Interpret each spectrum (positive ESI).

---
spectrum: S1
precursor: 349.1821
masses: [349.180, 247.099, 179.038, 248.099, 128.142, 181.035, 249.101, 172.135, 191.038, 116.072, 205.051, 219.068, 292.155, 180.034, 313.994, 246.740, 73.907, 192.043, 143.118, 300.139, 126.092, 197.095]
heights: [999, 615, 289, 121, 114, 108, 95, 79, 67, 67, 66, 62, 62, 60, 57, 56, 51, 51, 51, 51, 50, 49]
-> Best ion formula, uncertain: C14H30NaO8+. Another ion of the same compound would help confirm this. Some main peaks are unassigned, so the spectrum may be mixed. Retention time: 2.2 min.

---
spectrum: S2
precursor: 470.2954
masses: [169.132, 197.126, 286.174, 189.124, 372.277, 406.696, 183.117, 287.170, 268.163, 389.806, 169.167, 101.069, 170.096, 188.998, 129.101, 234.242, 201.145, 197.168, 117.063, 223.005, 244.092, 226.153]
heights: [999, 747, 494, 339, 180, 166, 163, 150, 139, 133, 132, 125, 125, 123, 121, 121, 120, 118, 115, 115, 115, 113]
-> C22H40N5O6+; most likely C22H39N5O6 as [M+H]+. No structure assigned. Class: Polypeptides. This scan alone may not settle the call. Retention time: 2.3 min.
Chance of each structure for C22H39N5O6 [M+H]+: 0.05 CC(C)CC(N)C(=O)NC(C)C(=O)N1CCCC1C(=O)NC(C(=O)NC(C)C(=O)O)C(C)C (in silico); 0.05 CCC(C)C(N)C(=O)NC(C)C(=O)N1CCCC1C(=O)NC(C(=O)NC(C)C(=O)O)C(C)C (in silico); 0.90 something else

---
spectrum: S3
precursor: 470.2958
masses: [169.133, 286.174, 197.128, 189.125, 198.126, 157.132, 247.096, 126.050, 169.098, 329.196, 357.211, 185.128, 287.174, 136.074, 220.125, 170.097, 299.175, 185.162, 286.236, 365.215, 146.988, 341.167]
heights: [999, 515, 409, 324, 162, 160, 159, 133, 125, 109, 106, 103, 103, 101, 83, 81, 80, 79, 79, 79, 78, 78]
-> C22H40N5O6+; most likely C22H39N5O6 as [M+H]+. No structure assigned. This scan alone may not settle the call. Retention time: 2.3 min.
Chance of each structure for C22H39N5O6 [M+H]+: 0.05 CC(C)CC(N)C(=O)NC(C)C(=O)N1CCCC1C(=O)NC(C(=O)NC(C)C(=O)O)C(C)C (in silico); 0.05 CCC(C)C(N)C(=O)NC(C)C(=O)N1CCCC1C(=O)NC(C(=O)NC(C)C(=O)O)C(C)C (in silico); 0.90 something else

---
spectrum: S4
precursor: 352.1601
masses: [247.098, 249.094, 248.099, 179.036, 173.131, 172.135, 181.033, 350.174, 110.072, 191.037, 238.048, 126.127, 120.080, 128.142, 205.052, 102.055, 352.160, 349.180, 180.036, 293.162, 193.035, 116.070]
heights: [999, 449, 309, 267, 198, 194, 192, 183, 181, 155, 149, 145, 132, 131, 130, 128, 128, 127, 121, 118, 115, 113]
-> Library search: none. No formula scored well. Fragments with one fitting formula: 128.142 C8H18N+, 126.127 C8H16N+, 116.070 C5H10NO2+, 102.055 C4H8NO2+. Retention time: 2.4 min.

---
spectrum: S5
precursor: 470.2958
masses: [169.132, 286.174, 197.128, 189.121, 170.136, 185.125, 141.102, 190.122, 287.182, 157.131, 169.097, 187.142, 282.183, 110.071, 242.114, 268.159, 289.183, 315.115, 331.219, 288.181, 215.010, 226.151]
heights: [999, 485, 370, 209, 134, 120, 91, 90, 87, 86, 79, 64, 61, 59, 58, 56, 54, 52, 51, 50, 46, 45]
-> C22H40N5O6+; most likely C22H39N5O6 as [M+H]+. No structure assigned. Retention time: 2.4 min.
Chance of each structure for C22H39N5O6 [M+H]+: 0.07 CC(C)CC(N)C(=O)NC(C)C(=O)N1CCCC1C(=O)NC(C(=O)NC(C)C(=O)O)C(C)C (in silico); 0.06 CCC(C)C(N)C(=O)NC(C)C(=O)N1CCCC1C(=O)NC(C(=O)NC(C)C(=O)O)C(C)C (in silico); 0.03 CC(C)CC(=O)NC(CCN)C(=O)N1CCCC1C(=O)NC(C(=O)NC(C)C(=O)O)C(C)C (in silico); 0.84 something else

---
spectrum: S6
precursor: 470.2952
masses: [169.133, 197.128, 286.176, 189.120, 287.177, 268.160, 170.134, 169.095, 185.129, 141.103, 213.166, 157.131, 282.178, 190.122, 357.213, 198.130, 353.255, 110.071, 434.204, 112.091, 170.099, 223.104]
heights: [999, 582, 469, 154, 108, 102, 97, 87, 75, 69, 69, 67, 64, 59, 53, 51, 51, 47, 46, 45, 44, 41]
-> Main product ions: 197.128 C10H17N2O2+, 169.133 C9H17N2O+. C22H40N5O6+; most likely C22H39N5O6 as [M+H]+. No structure assigned. Retention time: 2.5 min.
Chance of each structure for C22H39N5O6 [M+H]+: 0.07 CC(C)CC(N)C(=O)NC(C)C(=O)N1CCCC1C(=O)NC(C(=O)NC(C)C(=O)O)C(C)C (in silico); 0.06 CCC(C)C(N)C(=O)NC(C)C(=O)N1CCCC1C(=O)NC(C(=O)NC(C)C(=O)O)C(C)C (in silico); 0.03 CC(C)CC(=O)NC(CCN)C(=O)N1CCCC1C(=O)NC(C(=O)NC(C)C(=O)O)C(C)C (in silico); 0.84 something else

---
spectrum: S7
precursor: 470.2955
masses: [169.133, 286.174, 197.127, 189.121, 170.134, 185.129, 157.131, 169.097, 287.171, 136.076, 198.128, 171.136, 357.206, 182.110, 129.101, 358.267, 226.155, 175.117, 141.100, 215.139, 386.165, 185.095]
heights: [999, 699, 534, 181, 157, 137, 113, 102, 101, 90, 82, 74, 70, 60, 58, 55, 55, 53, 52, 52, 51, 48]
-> Fragments: 287.171 C12H23N4O4+, 197.127 C10H17N2O2+, 185.129 C9H17N2O2+, 169.133 C9H17N2O+, 169.097 C8H13N2O2+, 136.076 C8H10NO+. C22H40N5O6+; most likely C22H39N5O6 as [M+H]+. No structure assigned. Retention time: 2.5 min.
Chance of each structure for C22H39N5O6 [M+H]+: 0.07 CC(C)CC(N)C(=O)NC(C)C(=O)N1CCCC1C(=O)NC(C(=O)NC(C)C(=O)O)C(C)C (in silico); 0.06 CCC(C)C(N)C(=O)NC(C)C(=O)N1CCCC1C(=O)NC(C(=O)NC(C)C(=O)O)C(C)C (in silico); 0.03 CC(C)CC(=O)NC(CCN)C(=O)N1CCCC1C(=O)NC(C(=O)NC(C)C(=O)O)C(C)C (in silico); 0.84 something else

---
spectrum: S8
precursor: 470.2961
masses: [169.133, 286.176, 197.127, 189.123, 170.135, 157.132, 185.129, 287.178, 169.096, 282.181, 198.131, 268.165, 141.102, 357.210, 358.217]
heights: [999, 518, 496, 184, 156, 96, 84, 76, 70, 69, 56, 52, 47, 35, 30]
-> Assigned ions: 286.176 C13H24N3O4+, 197.127 C10H17N2O2+, 189.123 C8H17N2O3+, 185.129 C9H17N2O2+, 169.133 C9H17N2O+, 157.132 C8H17N2O+. C22H40N5O6+; most likely C22H39N5O6 as [M+H]+. No structure assigned. Retention time: 2.7 min.
Chance of each structure for C22H39N5O6 [M+H]+: 0.07 CC(C)CC(N)C(=O)NC(C)C(=O)N1CCCC1C(=O)NC(C(=O)NC(C)C(=O)O)C(C)C (in silico); 0.06 CCC(C)C(N)C(=O)NC(C)C(=O)N1CCCC1C(=O)NC(C(=O)NC(C)C(=O)O)C(C)C (in silico); 0.03 CC(C)CC(=O)NC(CCN)C(=O)N1CCCC1C(=O)NC(C(=O)NC(C)C(=O)O)C(C)C (in silico); 0.84 something else

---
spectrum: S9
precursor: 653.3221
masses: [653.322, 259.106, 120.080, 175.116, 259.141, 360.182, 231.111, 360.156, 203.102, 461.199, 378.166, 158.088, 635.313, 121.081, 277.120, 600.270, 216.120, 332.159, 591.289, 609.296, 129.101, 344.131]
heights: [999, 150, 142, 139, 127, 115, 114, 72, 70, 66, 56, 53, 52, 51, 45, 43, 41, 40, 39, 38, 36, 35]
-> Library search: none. No formula scored well. Neutral losses: H2O to 635.313. Retention time: 2.7 min.

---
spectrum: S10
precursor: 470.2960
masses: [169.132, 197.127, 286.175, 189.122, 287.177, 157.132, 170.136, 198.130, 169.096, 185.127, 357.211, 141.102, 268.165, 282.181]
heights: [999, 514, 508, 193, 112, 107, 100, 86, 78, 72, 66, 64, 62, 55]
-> Fragment formulas: 286.175 C13H24N3O4+, 197.127 C10H17N2O2+, 169.132 C9H17N2O+. C22H40N5O6+; most likely C22H39N5O6 as [M+H]+. No structure assigned. Retention time: 2.7 min.
Chance of each structure for C22H39N5O6 [M+H]+: 0.07 CC(C)CC(N)C(=O)NC(C)C(=O)N1CCCC1C(=O)NC(C(=O)NC(C)C(=O)O)C(C)C (in silico); 0.06 CCC(C)C(N)C(=O)NC(C)C(=O)N1CCCC1C(=O)NC(C(=O)NC(C)C(=O)O)C(C)C (in silico); 0.03 CC(C)CC(=O)NC(CCN)C(=O)N1CCCC1C(=O)NC(C(=O)NC(C)C(=O)O)C(C)C (in silico); 0.84 something else

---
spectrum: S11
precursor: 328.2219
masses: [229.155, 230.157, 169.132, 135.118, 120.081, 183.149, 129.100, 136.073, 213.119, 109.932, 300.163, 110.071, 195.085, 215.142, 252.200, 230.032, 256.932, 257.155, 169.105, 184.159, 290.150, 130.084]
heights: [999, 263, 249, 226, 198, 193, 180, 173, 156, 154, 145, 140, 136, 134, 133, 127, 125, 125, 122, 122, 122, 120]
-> Fragments: 229.155 C11H21N2O3+, 169.132 C9H17N2O+, 135.118 C10H15+. Best ion formula, uncertain: C16H30N3O4+. Retention time: 2.8 min.

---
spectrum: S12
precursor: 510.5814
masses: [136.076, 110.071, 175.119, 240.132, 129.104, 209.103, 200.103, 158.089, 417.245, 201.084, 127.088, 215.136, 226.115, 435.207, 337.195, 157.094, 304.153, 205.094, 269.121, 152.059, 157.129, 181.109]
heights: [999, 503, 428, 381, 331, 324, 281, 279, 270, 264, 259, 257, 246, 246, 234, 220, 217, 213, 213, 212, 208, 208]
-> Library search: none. No formula scored well. Retention time: 3.0 min.

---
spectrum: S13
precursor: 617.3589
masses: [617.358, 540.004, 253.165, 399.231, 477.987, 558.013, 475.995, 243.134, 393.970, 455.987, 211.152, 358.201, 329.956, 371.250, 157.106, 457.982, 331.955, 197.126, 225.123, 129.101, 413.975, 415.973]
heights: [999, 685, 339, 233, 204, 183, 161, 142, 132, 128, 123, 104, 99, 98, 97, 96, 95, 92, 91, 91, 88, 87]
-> Fragment formulas: 358.201 C10H28N7O7+, 225.123 C11H17N2O3+. C26H49N8O9+; most likely C26H48N8O9 as [M+H]+. No structure assigned. Retention time: 3.1 min.

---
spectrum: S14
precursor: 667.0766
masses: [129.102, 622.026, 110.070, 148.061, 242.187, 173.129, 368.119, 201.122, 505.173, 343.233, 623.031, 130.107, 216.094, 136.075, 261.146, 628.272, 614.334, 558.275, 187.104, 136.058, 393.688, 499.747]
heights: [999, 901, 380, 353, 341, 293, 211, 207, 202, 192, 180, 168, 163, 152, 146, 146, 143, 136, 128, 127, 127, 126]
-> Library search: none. No formula scored well. Retention time: 3.1 min.

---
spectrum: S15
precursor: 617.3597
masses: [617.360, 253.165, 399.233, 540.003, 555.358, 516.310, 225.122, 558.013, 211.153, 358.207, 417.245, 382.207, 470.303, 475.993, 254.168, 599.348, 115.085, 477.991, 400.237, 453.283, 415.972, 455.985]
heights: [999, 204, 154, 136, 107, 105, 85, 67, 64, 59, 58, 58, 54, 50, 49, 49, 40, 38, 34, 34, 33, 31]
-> Fragments: 599.348 C26H47N8O8+, 555.358 C25H47N8O6+, 516.310 C22H42N7O7+, 115.085 C5H11N2O+. Best ion formula, uncertain: C26H49N8O9+. Retention time: 3.2 min.

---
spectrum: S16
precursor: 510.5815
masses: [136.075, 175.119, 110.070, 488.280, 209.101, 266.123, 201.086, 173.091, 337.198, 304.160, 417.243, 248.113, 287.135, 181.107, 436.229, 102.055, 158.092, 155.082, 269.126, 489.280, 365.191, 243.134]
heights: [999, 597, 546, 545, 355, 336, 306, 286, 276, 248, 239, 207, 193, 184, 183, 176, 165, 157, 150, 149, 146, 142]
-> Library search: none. No formula scored well. Fragments with one fitting formula: 102.055 C4H8NO2+. Retention time: 3.2 min.

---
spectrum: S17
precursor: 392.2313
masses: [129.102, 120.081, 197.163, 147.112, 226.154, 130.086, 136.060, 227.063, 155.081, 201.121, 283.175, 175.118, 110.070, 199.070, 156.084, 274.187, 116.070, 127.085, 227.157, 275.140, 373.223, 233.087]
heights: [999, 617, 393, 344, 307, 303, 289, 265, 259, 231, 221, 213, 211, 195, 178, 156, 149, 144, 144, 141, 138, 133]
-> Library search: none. No formula scored well. Fragments with one fitting formula: 116.070 C5H10NO2+. Retention time: 3.2 min.

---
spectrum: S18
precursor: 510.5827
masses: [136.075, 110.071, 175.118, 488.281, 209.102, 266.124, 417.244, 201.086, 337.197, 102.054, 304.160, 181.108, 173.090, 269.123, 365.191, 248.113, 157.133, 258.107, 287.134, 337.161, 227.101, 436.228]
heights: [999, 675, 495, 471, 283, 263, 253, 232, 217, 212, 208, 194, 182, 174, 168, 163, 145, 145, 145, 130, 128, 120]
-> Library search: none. No formula scored well. Fragments with one fitting formula: 102.054 C4H8NO2+. Retention time: 3.2 min.

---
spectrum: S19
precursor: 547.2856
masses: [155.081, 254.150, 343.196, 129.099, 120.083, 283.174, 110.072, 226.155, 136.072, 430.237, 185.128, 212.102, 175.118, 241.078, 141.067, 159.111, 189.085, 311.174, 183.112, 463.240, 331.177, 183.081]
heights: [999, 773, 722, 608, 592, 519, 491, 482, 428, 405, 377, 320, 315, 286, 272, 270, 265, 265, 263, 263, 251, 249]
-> Best ion formula, uncertain: C26H39N6O7+. This spectrum alone may not be enough to confirm it. Retention time: 3.3 min.

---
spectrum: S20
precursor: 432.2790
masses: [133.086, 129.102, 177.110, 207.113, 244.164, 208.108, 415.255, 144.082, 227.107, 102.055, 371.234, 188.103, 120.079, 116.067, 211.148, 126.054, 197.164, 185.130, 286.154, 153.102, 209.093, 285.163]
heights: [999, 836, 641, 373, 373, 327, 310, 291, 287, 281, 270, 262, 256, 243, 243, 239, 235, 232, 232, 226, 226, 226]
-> Best ion formula, uncertain: C18H42NO10+. This scan alone may not settle the call. Retention time: 3.3 min.

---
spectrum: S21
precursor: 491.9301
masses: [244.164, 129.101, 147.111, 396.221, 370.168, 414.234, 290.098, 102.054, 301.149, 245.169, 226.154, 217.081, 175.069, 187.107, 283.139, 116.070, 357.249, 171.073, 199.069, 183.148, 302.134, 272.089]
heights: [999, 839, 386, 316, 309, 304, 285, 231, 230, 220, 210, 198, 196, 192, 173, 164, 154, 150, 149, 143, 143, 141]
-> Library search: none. No formula scored well. Fragments with one fitting formula: 147.111 C6H15N2O2+, 116.070 C5H10NO2+, 102.054 C4H8NO2+. Retention time: 3.5 min.

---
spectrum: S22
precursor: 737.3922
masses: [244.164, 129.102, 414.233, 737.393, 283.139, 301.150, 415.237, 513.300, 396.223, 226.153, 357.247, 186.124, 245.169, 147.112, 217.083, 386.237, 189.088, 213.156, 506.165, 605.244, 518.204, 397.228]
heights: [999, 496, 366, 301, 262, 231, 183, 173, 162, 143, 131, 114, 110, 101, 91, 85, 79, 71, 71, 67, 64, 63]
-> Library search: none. No formula scored well. Retention time: 3.5 min.

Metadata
Source: Homo sapiens
Acquired on: maXis
Study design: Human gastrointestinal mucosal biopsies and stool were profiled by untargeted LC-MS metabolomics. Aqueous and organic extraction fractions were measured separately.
Method: aqueous extract, maXis
Material: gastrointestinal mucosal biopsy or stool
Study: Human dataset
